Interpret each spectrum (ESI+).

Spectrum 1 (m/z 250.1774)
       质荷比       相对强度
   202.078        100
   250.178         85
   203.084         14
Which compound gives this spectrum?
Composition C13H25NNaO2+; not identified further. Another ion of the same compound would help confirm this. Much of the strong signal is not assigned to this ion. Retention time: 8.1 min.

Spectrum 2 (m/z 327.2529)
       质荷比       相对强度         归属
   202.078        100
   327.253         93 precursor
    95.085         20   C7H11+
   203.085         18
    81.070         17    C6H9+
   271.227         16 C16H31O3+
    83.086         16   C6H11+
    57.070         15    C4H9+
    97.101         15   C7H13+
    69.070         14    C5H9+
Annotation?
C19H35O4+; most likely C19H34O4 as [M+H]+. No structure assigned. Confidence 0.80. Retention time: 8.1 min.

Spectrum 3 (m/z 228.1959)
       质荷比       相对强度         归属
   202.078        100
    95.086         68   C7H11+
   175.148         51  C13H19+
   109.101         41   C8H13+
   193.159         36 C13H21O+
   228.195         33 precursor
    83.085         31   C6H11+
    81.070         28    C6H9+
   163.940         23
   203.083         19
Annotation?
Composition C13H26NO2+; not identified further. Confidence 1.00. Retention time: 8.1 min.

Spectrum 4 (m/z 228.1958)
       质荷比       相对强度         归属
   202.078        100
   175.148         62  C13H19+
    95.085         61   C7H11+
   109.101         38   C8H13+
   228.196         33 precursor
   193.159         33 C13H21O+
    83.086         24   C6H11+
    81.070         23    C6H9+
   163.940         20
   186.956         19
Which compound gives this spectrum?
Composition C13H26NO2+; not identified further. Confidence 1.00. Retention time: 8.2 min.

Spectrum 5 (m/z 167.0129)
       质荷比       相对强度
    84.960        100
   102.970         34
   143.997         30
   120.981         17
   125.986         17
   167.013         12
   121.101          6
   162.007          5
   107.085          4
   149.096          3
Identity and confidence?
Reads as inorganic or metal-containing ion. A better scan would help confirm this. Confidence 0.78. Retention time: 8.2 min.

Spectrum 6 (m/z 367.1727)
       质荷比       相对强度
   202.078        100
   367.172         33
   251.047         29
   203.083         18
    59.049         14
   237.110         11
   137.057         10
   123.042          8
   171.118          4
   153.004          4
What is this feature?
Tentative composition C17H28NaO7+. This spectrum alone may not be enough to confirm it. Retention time: 8.2 min.

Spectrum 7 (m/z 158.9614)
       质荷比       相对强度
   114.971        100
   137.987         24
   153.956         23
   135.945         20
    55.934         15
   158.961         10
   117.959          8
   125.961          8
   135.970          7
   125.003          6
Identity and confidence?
Reads as inorganic or metal-containing ion. Confidence 0.80. Retention time: 8.2 min.

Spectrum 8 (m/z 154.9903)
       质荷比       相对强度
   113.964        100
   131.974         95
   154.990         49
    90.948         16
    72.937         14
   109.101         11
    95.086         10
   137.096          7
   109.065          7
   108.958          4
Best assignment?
Likely iron adduct ion: FeC4H7N2O+. Confidence 0.92. Retention time: 8.1 min.

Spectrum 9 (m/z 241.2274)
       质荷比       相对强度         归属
   241.227        100 precursor
    73.040         55 C2H5N2O+
   202.078         27
    61.040          9
    69.070          8    C5H9+
    83.086          6   C6H11+
   203.083          5
   198.222          5 C13H28N+
    97.101          4   C7H13+
   111.117          4   C8H15+
Best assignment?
Tentative composition C14H29N2O+. Confidence 0.69. Retention time: 8.1 min.

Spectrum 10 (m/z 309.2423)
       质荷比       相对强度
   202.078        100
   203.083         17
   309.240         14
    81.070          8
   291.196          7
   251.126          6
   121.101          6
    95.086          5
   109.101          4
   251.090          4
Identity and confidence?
Composition C19H33O3+; not identified further. Another ion of the same compound would help confirm this. Much of the strong signal is not assigned to this ion. Retention time: 8.1 min.

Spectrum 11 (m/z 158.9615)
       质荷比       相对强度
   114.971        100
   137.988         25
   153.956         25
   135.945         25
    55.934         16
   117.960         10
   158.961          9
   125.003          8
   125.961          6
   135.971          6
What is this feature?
Reads as inorganic or metal-containing ion. Confidence 0.80. Retention time: 8.1 min.

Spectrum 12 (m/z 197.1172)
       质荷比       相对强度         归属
   197.117        100 precursor
   179.107         63 C11H15O2+
   135.117         26  C10H15+
   133.101         23  C10H13+
   137.096         20  C9H13O+
   107.085         19   C8H11+
   161.096         16 C11H13O+
   123.081         12  C8H11O+
    95.086         11   C7H11+
   109.101          9   C8H13+
Best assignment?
Tentatively Loliolide, CC1(C)CC(O)CC2(C)OC(=O)C=C12 (C11H16O3, [M+H]+). Likely class: Benzofurans. Confidence 0.63. Retention time: 8.1 min.
Candidates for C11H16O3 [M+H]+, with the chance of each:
  Loliolide, CC1(C)CC(O)CC2(C)OC(=O)C=C12, p=63%
  none of these, p=37%

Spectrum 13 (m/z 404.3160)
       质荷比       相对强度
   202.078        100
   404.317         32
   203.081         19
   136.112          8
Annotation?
Fragments with one fitting formula: 136.112 C9H14N+. Ranked ion formulas (unconfirmed): C25H42NO3+ (63% of fragment height). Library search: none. Retention time: 8.1 min.

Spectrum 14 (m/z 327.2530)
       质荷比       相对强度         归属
   202.078        100
   327.253         67 precursor
   271.227         26 C16H31O3+
    81.070         22    C6H9+
    95.085         19   C7H11+
   203.081         19
   113.096         18  C7H13O+
    69.070         18    C5H9+
    85.101         16   C6H13+
   217.195         16  C16H25+
Which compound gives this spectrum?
C19H35O4+; most likely C19H34O4 as [M+H]+. No structure assigned. Confidence 0.80. Retention time: 8.2 min.

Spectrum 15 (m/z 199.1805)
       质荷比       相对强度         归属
    74.096        100  C4H12N+
   199.181         98 precursor
   100.076         36 C5H10NO+
   125.003         16
   158.003         14
   176.013         13
   106.992          9
    83.086          5   C6H11+
   123.080          5
   121.101          5   C9H13+
What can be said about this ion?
Tentatively 3-cyclohexyl-1,1-diethylurea, CCN(CC)C(=O)NC1CCCCC1 or a related isomer (C11H22N2O, [M+H]+). Likely class: Organic carbonic acids and derivatives. Confidence 0.50. Retention time: 8.1 min.
Candidates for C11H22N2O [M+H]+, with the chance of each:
  3-cyclohexyl-1,1-diethylurea, CCN(CC)C(=O)NC1CCCCC1, p=47%
  none of these, p=53%

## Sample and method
Listed for the study as a whole: Synechococcus, environmental samples
Instrument: Orbitrap Exploris 480
Preparation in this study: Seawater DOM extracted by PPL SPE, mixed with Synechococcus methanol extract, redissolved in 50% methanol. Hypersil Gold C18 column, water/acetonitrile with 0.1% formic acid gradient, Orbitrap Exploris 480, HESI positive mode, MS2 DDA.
Material: algal extract only
Method: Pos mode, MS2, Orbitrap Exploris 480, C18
Project: DOM Interlab Ring Trial LCMS - Lab 26
MassIVE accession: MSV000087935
